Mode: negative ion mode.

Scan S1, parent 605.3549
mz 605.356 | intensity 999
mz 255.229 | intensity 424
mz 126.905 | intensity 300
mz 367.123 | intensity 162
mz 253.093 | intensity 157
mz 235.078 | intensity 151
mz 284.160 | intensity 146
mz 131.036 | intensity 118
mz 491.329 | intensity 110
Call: Ion formula probably C30H53O12-. This scan alone may not settle the call. RT = 434 s

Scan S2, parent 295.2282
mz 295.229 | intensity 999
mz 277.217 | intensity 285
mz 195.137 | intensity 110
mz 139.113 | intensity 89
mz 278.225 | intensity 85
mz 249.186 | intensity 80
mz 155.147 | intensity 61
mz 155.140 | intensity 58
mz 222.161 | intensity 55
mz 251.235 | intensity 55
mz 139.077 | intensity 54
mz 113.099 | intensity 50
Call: Tentatively the lipid FA 18:2;O (C18H32O3, [M-H]-). (p = 0.65). RT = 435 s.
Annotated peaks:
  139.077 C8H11O2- loss of C10H20O
  139.113 C9H15O- loss of C9H16O2
  249.186 C16H25O2- loss of C2H6O
  277.217 C18H29O2- loss of H2O
  278.225 C18H30O2-•
  295.229 C18H31O3- (precursor)

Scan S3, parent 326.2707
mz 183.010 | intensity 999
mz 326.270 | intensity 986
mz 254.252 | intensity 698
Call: Ion formula probably C19H36NO3-. This scan alone may not settle the call. RT = 437 s

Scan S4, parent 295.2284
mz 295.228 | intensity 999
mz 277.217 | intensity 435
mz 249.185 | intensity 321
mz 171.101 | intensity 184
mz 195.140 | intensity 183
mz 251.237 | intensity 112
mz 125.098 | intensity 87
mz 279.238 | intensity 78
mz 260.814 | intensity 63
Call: Likely the lipid FA 18:2;O (C18H32O3, [M-H]-). (p = 0.74). RT = 439 s.
Annotated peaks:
  195.140 C12H19O2- loss of C6H12O
  249.185 C16H25O2- loss of C2H6O
  277.217 C18H29O2- loss of H2O
  295.228 C18H31O3- (precursor)

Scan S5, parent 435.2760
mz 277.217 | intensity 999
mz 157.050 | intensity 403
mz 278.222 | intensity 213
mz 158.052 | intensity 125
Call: Ion formula probably C25H39O6-. (p = 0.71). RT = 439 s.
Annotated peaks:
  157.050 C7H9O4-
  277.217 C18H29O2- loss of C7H10O4

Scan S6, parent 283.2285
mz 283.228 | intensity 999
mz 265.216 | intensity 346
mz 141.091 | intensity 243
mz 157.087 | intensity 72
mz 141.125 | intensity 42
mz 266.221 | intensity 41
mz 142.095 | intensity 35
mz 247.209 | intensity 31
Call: Composition C17H31O3-; not identified further. This scan alone may not settle the call. RT = 439 s

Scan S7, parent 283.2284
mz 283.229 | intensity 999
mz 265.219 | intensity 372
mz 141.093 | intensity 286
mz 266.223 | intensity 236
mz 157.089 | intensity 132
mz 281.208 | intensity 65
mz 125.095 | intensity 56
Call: Composition C17H31O3-; not identified further. This scan alone may not settle the call. RT = 440 s

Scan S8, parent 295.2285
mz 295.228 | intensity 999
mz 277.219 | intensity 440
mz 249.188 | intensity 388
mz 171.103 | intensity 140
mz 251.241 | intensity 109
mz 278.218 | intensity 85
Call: Composition C18H31O3-; not identified further. This scan alone may not settle the call. RT = 441 s

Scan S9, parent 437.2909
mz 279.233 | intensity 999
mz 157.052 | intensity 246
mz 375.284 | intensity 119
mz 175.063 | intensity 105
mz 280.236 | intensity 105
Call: Composition C25H41O6-; not identified further. This scan alone may not settle the call. (p = 0.96). RT = 450 s.
Annotated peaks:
  157.052 C7H9O4-
  279.233 C18H31O2- loss of C7H10O4

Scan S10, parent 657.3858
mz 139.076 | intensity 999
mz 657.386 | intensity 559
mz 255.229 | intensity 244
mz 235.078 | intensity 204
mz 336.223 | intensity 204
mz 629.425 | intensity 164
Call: Ion formula probably C34H57O12-. (p = 0.64). RT = 452 s.
Annotated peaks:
  139.076 C8H11O2-
  657.386 C34H57O12- (precursor)

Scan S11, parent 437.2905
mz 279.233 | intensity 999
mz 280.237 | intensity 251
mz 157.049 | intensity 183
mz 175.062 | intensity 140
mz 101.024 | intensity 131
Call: Likely formula C25H42O6 ([M-H]-, ion C25H41O6-). (p = 0.72). RT = 452 s.
Structure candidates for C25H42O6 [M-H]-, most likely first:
  C=C(COCC(O)COC(=O)CCCCCCCC=CCC=CCCCCC)C(=O)O (in silico) 4%
  CCCCCC=CCC=CCCCCCCCC(=O)OC(CCC(=O)O)CCC(=O)O (in silico) 3%
  not listed 93%
Annotated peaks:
  101.024 C4H5O3-
  175.062 C7H11O5-
  279.233 C18H31O2- loss of C7H10O4

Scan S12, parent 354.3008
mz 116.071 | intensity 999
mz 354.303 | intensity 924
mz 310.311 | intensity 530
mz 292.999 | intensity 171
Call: Tentatively N-Palmitoyl valine, CCCCCCCCCCCCCCCC(=O)NC(C(=O)O)C(C)C or a related isomer (C21H41NO3, [M-H]-). Likely class: Carboxylic acids and derivatives. This scan alone may not settle the call. (p = 0.59). RT = 452 s.
Structure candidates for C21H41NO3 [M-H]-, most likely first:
  N-Palmitoyl valine, CCCCCCCCCCCCCCCC(=O)NC(C(=O)O)C(C)C 59%
  2-(hexadecanoylamino)pentanoic acid, CCCCCCCCCCCCCCCC(=O)NC(CCC)C(=O)O 5%
  not listed 36%
Annotated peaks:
  116.071 C5H10NO2-
  310.311 C20H40NO- loss of CO2
  354.303 C21H40NO3- (precursor)

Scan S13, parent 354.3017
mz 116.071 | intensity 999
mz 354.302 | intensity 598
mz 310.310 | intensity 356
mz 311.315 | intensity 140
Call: Tentatively N-Palmitoyl valine, CCCCCCCCCCCCCCCC(=O)NC(C(=O)O)C(C)C or a related isomer (C21H41NO3, [M-H]-). Likely class: Carboxylic acids and derivatives. (p = 0.63). RT = 453 s.
Structure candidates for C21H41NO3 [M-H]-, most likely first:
  N-Palmitoyl valine, CCCCCCCCCCCCCCCC(=O)NC(C(=O)O)C(C)C 63%
  2-(hexadecanoylamino)pentanoic acid, CCCCCCCCCCCCCCCC(=O)NC(CCC)C(=O)O 6%
  not listed 31%
Annotated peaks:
  116.071 C5H10NO2-
  310.310 C20H40NO- loss of CO2
  354.302 C21H40NO3- (precursor)

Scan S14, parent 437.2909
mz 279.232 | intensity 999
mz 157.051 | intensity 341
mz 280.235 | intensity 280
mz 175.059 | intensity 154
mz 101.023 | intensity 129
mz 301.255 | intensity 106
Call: Ion formula probably C25H41O6-. (p = 0.72). RT = 454 s.
Annotated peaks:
  157.051 C7H9O4-
  279.232 C18H31O2- loss of C7H10O4
  301.255 C21H33O- loss of C4H8O5

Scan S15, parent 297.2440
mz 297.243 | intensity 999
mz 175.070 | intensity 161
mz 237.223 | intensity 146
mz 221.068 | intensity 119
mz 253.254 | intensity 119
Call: Composition C18H33O3-; not identified further. RT = 454 s

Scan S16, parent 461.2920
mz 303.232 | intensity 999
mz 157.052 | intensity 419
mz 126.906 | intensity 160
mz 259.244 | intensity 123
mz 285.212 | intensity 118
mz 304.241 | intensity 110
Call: Ion formula probably C27H41O6-. (p = 0.63). RT = 456 s.
Annotated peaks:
  259.244 C19H31-
  303.232 C20H31O2- loss of C7H10O4
  304.241 C20H32O2-•

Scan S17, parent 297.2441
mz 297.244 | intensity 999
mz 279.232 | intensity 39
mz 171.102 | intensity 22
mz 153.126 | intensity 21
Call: Composition C18H33O3-; not identified further. RT = 457 s

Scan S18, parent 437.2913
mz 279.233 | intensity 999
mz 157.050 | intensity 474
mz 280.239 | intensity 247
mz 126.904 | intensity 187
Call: Ion formula probably C25H41O6-. (p = 0.56). RT = 457 s.
Annotated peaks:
  157.050 C7H9O4-
  279.233 C18H31O2- loss of C7H10O4

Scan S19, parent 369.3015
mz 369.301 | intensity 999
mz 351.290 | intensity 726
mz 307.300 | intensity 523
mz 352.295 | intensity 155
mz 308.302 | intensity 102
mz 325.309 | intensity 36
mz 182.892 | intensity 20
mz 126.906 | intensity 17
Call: Likely Docosanedioate, O=C(O)CCCCCCCCCCCCCCCCCCCCC(=O)O or a close isomer (C22H42O4, [M-H]-). Likely class: Fatty Acyls. (p = 0.73). RT = 460 s.
Structure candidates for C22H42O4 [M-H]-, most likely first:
  Docosanedioate, O=C(O)CCCCCCCCCCCCCCCCCCCCC(=O)O 73%
  not listed 27%
Annotated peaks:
  307.300 C21H39O- loss of CH2O3
  351.290 C22H39O3- loss of H2O
  369.301 C22H41O4- (precursor)

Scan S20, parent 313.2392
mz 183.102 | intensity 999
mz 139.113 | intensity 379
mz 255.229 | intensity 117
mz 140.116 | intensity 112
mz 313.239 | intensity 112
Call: Ion formula probably C18H33O4-. (p = 0.66). RT = 460 s.
Structure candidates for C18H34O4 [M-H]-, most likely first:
  10-octoxy-10-oxodecanoic acid, CCCCCCCCOC(=O)CCCCCCCCC(=O)O 10%
  10-(6-methylheptoxy)-10-oxodecanoic acid, CC(C)CCCCCOC(=O)CCCCCCCCC(=O)O (in silico) 4%
  not listed 86%
Annotated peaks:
  139.113 C9H15O- loss of C9H18O3
  183.102 C10H15O3- loss of C8H18O
  313.239 C18H33O4- (precursor)

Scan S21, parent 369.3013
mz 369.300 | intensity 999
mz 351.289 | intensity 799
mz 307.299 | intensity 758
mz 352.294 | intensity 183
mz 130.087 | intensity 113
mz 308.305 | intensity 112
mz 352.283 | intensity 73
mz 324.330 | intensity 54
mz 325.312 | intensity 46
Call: Composition C22H41O4-; not identified further. This scan alone may not settle the call. RT = 463 s

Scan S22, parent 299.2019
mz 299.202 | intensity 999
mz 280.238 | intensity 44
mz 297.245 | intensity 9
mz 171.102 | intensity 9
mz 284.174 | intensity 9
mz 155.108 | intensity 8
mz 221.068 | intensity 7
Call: Ion formula probably C20H27O2-. RT = 466 s

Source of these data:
Organism or sample type: Asparagopsis taxiformis
MS platform: Bruker timsTOF
Study design: Seasonal survey of the red alga Asparagopsis taxiformis at Mediterranean sites, linking metabolite profiles to season and seawater temperature. Extracts of gametophytes were separated into crude and vacuum liquid chromatography fractions and profiled by LC-MS/MS.
Sampling year: 2021
Time: Summer
Material: gametophyte thalli
Sample: chromatography: Reversed phase; Phenomenex Kinetex C18 (50 x 2.1mm,1.7um)
Project: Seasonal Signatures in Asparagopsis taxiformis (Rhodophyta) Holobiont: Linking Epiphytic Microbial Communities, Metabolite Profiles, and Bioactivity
